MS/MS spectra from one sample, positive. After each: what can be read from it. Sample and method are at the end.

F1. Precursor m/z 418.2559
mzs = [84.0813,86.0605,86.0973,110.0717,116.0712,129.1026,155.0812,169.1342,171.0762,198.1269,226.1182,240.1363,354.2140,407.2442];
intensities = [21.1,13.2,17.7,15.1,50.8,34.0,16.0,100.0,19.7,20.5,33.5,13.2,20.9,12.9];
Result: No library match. No formula scored well. By mass alone: 169.1342 C9H17N2O+, 129.1026 C6H13N2O+, 116.0712 C5H10NO2+. RT = 2.3 min

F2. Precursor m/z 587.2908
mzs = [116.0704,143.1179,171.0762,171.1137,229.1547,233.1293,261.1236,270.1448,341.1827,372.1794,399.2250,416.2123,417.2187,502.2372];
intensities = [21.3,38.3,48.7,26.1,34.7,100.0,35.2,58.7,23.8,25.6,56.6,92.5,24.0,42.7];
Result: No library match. No formula scored well. By mass alone: 171.0762 C7H11N2O3+, 143.1179 C7H15N2O+, 116.0704 C5H10NO2+. RT = 2.4 min

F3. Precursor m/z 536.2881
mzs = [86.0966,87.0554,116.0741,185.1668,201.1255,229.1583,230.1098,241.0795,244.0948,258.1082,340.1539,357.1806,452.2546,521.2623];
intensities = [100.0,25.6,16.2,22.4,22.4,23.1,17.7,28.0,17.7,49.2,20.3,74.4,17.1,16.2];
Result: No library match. No formula scored well. By mass alone: 87.0554 C3H7N2O+, 86.0966 C5H12N+. Often a marker: 86.0966 (leucine or isoleucine immonium); isomers are possible. RT = 2.7 min

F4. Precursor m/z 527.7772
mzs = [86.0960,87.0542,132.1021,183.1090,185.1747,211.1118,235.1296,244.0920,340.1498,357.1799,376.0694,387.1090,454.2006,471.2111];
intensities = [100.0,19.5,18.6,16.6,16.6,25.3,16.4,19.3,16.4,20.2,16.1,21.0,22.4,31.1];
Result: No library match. No formula scored well. By mass alone: 132.1021 C6H14NO2+, 86.0960 C5H12N+. Often a marker: 86.0960 (leucine or isoleucine immonium); isomers are possible. RT = 3.1 min

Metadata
Sample origin: Prevotella bivia
Acquired on: maXis
Preparation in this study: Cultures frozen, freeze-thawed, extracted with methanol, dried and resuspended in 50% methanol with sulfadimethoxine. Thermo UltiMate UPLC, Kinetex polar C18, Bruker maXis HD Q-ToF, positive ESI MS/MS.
Sample metadata: time: 72 h anaerobic incubation; material: bacterial culture; medium: fecal culture medium with bile salts; extract: methanol; strain: Prevotella bivia DNF00188; method: polar C18 reverse phase, positive ESI, maXis Q-ToF
Project: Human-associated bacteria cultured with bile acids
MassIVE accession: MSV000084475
